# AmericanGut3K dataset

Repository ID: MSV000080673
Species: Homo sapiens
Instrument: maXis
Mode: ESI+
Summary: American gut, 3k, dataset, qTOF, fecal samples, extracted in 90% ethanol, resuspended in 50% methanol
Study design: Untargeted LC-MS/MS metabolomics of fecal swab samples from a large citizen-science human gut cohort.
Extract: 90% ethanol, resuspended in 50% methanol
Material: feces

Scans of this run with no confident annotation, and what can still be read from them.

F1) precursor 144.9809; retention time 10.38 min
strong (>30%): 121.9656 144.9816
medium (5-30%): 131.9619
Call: Likely inorganic or metal-containing ion. Confidence 0.80.

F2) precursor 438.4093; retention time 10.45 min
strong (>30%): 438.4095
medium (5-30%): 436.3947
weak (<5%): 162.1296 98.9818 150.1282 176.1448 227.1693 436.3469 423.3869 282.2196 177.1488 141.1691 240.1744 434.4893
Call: Best ion formula, uncertain: C31H52N+. Another ion of the same compound would help confirm this.

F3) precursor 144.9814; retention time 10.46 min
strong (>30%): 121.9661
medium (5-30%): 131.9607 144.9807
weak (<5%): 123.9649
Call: Likely inorganic or metal-containing ion. Confidence 0.80.

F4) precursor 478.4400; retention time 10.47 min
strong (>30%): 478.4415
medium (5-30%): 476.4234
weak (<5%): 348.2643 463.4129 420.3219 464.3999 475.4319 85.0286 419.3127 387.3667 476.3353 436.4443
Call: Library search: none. Tentative formulas, best first: C34H56N+, score 0.18.

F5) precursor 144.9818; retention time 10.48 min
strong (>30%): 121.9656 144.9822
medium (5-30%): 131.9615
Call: Likely inorganic or metal-containing ion. Confidence 0.80.
